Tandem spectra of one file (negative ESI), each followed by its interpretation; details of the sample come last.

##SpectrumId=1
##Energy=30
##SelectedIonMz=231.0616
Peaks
(42.000, 100%) <CNO- loss of C7H11NO5>
(61.990, 13%)
(171.141, 10%)
(45.035, 8%) <C2H5O- loss of C6H6N2O5>
(96.006, 4%)
ID: Ion formula probably C8H11N2O6-. A better scan would help confirm this. Retention time: 3.6 min.

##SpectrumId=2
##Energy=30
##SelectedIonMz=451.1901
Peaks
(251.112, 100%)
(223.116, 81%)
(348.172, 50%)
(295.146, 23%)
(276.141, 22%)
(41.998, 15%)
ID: Tentative formulas, best first: C22H31N2O6S- (score 0.14, explains 100%). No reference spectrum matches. Retention time: 3.6 min.

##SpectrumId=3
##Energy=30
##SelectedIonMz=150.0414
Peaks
(66.010, 100%)
(114.937, 66%)
(133.019, 62%)
(80.026, 55%) <C3H2N3- loss of C2H2N2O>
ID: Tentatively guanine, Nc1nc(O)c2[nH]cnc2n1 (C5H5N5O, [M-H]-). Likely class: Imidazopyrimidines. Retention time: 3.7 min.
Ranked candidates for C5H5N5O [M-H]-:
- guanine, Nc1nc(O)c2[nH]cnc2n1, p=0.54
- 6-amino-1,4-dihydroimidazo[4,5-b]pyrazin-5-one, Nc1nc2[nH]cnc2[nH]c1=O, p=0.04
- 6-amino-9H-purin-1-ium-1-olate, Nc1c2nc[nH]c2nc[n+]1[O-], p=0.03
- not listed, p=0.39

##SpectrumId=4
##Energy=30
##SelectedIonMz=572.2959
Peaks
(152.995, 100%) <C3H6O5P->
(485.270, 82%)
(171.005, 5%) <C3H8O6P->
ID: A weak lead: LPS 22:4, C28H48NO9P, [M-H]-. Retention time: 3.7 min.

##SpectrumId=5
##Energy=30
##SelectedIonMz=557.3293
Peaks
(557.333, 100%) <C25H45N6O8- (precursor)>
(527.320, 36%) <C24H43N6O7- loss of CH2O>
(539.327, 6%)
(243.144, 3%)
ID: C25H45N6O8-; most likely C25H46N6O8 as [M-H]-. No structure assigned. A better scan would help confirm this. Retention time: 3.7 min.

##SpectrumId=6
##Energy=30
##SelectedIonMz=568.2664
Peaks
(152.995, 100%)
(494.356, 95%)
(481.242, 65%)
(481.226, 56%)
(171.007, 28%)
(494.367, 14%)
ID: Probably LPS 22:6, C28H44NO9P, as [M-H]-. Retention time: 3.7 min.

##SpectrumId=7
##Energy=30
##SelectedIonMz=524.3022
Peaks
(152.998, 100%)
(437.265, 77%) <C21H42O7P- loss of C3H5NO2>
(524.304, 25%)
(78.963, 16%)
ID: Probably LPS 18:0, C24H48NO9P, as [M-H]-. Retention time: 3.7 min.

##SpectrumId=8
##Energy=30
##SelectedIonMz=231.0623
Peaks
(41.999, 100%) <CNO- loss of C7H11NO5>
(128.034, 6%) <C5H6NO3- loss of C3H5NO3>
(82.026, 5%)
(84.045, 4%)
ID: Ion formula probably C8H11N2O6-. Retention time: 3.7 min.

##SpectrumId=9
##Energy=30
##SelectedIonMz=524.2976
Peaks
(152.995, 100%) <C3H6O5P->
(437.267, 84%) <C21H42O7P- loss of C3H5NO2>
(524.300, 11%) <C24H47NO9P- (precursor)>
(78.957, 8%) <O3P->
ID: Probably LPS 18:0, C24H48NO9P, as [M-H]-. Retention time: 3.7 min.

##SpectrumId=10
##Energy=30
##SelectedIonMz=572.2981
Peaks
(485.269, 100%) <C25H42O7P- loss of C3H5NO2>
(152.997, 70%) <C3H6O5P->
(572.297, 13%) <C28H47NO9P- (precursor)>
ID: A weak lead: LPS 22:4, C28H48NO9P, [M-H]-. Retention time: 3.7 min.

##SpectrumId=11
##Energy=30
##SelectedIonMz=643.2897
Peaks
(643.291, 100%) <C31H48O12P- (precursor)>
(327.235, 3%)
(315.047, 3%)
(152.995, 2%) <C3H6O5P->
(241.012, 1%)
ID: The ion is C31H48O12P-. Retention time: 3.7 min.

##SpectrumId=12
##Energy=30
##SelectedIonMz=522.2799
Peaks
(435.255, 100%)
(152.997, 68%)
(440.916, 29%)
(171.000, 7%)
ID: The ion is C24H45NO9P-. Retention time: 3.7 min.

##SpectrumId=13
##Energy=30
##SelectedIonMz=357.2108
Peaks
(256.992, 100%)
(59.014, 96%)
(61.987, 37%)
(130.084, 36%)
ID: Ion formula probably C16H29N4O5-. May be an in-source fragment. The spectrum may be mixed. Retention time: 3.7 min.

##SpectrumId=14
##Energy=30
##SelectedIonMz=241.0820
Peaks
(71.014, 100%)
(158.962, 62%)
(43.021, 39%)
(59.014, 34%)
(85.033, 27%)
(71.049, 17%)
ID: Low-mass fragments fit 71.014 C3H3O2-, 59.014 C2H3O2-. No confident formula. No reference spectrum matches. The spectrum may be mixed. Retention time: 3.8 min.

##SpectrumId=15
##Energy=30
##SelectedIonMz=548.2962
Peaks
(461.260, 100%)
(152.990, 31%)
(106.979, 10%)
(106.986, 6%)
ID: Ion formula probably C26H47NO9P-. A better scan would help confirm this. Retention time: 3.8 min.

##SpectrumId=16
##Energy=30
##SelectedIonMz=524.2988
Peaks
(437.265, 100%) <C21H42O7P- loss of C3H5NO2>
(152.995, 68%) <C3H6O5P->
(524.293, 6%) <C24H47NO9P- (precursor)>
(78.958, 4%)
(171.005, 3%)
ID: A weak lead: LPS 18:0, C24H48NO9P, [M-H]-. Retention time: 3.8 min.

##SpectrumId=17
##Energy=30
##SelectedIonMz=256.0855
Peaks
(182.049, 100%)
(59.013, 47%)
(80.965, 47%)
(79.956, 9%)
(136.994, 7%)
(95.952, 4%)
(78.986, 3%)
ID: Tentative formulas, best first: C8H18NO6S- (score 0.52, explains 100%). If right, neutral C8H19NO6S, [M-H]-. If C8H18NO6S-: fragment formulas: 182.049 C5H12NO4S-, 80.965 HO3S-, 59.013 C2H3O2-. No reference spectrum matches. Retention time: 3.8 min.

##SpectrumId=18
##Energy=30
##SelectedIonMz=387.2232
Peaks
(357.212, 100%) <C16H29N4O5- loss of CH2O>
(59.014, 61%) <C2H3O2->
(256.200, 53%) <C13H26N3O2- loss of C4H5NO4>
(313.218, 35%)
(343.198, 24%) <C15H27N4O5- loss of C2H4O>
(299.209, 23%) <C14H27N4O3- loss of C3H4O3>
(130.092, 23%)
(130.083, 15%)
ID: Ion formula probably C17H31N4O6-. A better scan would help confirm this. Retention time: 3.8 min.

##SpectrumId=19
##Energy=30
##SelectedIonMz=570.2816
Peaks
(483.251, 100%) <C25H40O7P- loss of C3H5NO2>
(152.995, 31%) <C3H6O5P->
(483.281, 17%)
ID: A weak lead: LPS 22:5, C28H46NO9P, [M-H]-. Retention time: 3.8 min.

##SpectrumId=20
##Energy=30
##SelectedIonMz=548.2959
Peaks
(461.265, 100%) <C23H42O7P- loss of C3H5NO2>
(152.994, 42%) <C3H6O5P->
(548.291, 21%)
ID: C26H47NO9P-; most likely C26H48NO9P as [M-H]-. No structure assigned. Likely class: Glycerophospholipids. Retention time: 3.8 min.

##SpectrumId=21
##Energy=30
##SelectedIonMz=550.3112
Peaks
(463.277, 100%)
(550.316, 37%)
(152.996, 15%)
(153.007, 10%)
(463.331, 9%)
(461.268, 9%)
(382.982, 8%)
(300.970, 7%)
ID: The ion is C26H49NO9P-. Retention time: 3.8 min.

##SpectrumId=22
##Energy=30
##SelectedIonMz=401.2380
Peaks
(357.214, 100%) <C16H29N4O5- loss of C2H4O>
(313.218, 77%)
(371.222, 60%)
(341.169, 46%) <C16H25N2O6- loss of C2H8N2>
(130.084, 43%)
(143.119, 30%) <C7H15N2O->
(116.076, 27%)
(74.025, 27%) <C2H4NO2->
(371.203, 24%)
(59.015, 24%)
ID: C18H33N4O6-; most likely C18H34N4O6 as [M-H]-. No structure assigned. A better scan would help confirm this. Retention time: 3.8 min.

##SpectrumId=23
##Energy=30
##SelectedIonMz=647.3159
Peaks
(647.320, 100%) <C31H52O12P- (precursor)>
(467.254, 2%) <C25H40O6P- loss of C6H12O6>
(331.267, 2%)
(331.254, 1%)
(152.998, 1%)
(315.041, 1%) <C16H12O5P->
(645.255, 1%)
ID: C31H52O12P-; most likely C31H53O12P as [M-H]-. No structure assigned. Likely class: Glycerophospholipids. A better scan would help confirm this. Retention time: 3.8 min.

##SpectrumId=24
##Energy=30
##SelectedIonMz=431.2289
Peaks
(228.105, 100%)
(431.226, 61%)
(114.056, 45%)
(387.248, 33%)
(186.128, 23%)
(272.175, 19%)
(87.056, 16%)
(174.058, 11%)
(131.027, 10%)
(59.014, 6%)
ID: Low-mass fragments fit 114.056 C5H8NO2-, 87.056 C3H7N2O-, 59.014 C2H3O2-. No confident formula. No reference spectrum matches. Retention time: 3.9 min.

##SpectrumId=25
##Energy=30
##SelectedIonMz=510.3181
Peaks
(423.287, 100%) <C21H44O6P- loss of C3H5NO2>
(78.960, 3%)
ID: Probably LPS O-18:0, C24H50NO8P, as [M-H]-. Retention time: 3.9 min.

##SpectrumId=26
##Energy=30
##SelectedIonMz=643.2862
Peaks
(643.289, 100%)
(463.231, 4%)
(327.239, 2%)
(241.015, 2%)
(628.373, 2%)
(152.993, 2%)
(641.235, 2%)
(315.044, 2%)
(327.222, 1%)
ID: Probably LPI 22:6, C31H49O12P, as [M-H]-. Retention time: 3.9 min.

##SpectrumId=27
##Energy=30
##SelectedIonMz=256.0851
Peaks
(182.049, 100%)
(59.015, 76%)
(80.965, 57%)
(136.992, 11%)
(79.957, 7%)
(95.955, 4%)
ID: Low-mass fragments fit 59.015 C2H3O2-. Tentative formulas, best first: C8H18NO6S- (score 0.34, explains 90%). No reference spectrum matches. Retention time: 3.9 min.

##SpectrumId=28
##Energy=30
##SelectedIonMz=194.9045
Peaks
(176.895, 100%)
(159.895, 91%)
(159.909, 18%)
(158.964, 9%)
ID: Reads as inorganic or metal-containing ion. A better scan would help confirm this. Retention time: 3.9 min.

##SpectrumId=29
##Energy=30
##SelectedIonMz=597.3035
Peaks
(597.301, 100%) <C27H50O12P- (precursor)>
(281.246, 5%) <C18H33O2->
(315.061, 3%) <C13H16O7P->
(241.001, 1%)
(241.017, 1%)
(152.995, 1%) <C3H6O5P->
ID: C27H50O12P-; most likely C27H51O12P as [M-H]-. No structure assigned. Likely class: Glycerophospholipids. Retention time: 3.9 min.

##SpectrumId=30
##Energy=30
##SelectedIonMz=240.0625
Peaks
(41.999, 100%) <CNO- loss of C8H10N2O4>
(61.988, 58%)
(161.969, 34%)
(136.053, 31%)
(108.059, 14%)
ID: Ion formula probably C9H10N3O5-. Retention time: 4.0 min.

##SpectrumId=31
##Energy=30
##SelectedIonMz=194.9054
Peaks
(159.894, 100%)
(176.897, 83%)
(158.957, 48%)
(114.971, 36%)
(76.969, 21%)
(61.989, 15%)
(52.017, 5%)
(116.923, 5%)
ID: Reads as inorganic or metal-containing ion. The spectrum may be mixed. Retention time: 4.0 min.

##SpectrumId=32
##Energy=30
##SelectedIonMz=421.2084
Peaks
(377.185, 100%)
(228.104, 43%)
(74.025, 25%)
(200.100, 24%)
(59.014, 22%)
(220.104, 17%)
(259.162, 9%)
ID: Low-mass fragments fit 74.025 C2H4NO2-, 59.014 C2H3O2-. No confident formula. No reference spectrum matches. Retention time: 4.1 min.

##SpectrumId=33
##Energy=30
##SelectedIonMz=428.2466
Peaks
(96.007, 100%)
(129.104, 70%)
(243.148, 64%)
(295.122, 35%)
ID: Ion formula probably C21H39N3O2PS-. A better scan would help confirm this. Retention time: 4.1 min.

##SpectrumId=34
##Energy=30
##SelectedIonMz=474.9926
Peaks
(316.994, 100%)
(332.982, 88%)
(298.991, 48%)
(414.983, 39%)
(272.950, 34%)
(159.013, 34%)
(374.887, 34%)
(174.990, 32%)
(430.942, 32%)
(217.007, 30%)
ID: Reads as inorganic or metal-containing ion. A better scan would help confirm this. Retention time: 4.2 min.

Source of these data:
MS platform: ABI Sciex 6600 TripleTOF
Preparation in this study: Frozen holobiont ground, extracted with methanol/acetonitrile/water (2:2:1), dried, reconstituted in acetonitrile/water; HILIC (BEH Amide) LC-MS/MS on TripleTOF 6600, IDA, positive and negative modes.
Method: HILIC, negative mode
Run type: pooled QC
Sample: material: Holobiont; sample source: holobiont; chromatography: HILIC; ACQUITY UPLC BEH Amide (100 x 2.1mm,1.7um)
Dataset: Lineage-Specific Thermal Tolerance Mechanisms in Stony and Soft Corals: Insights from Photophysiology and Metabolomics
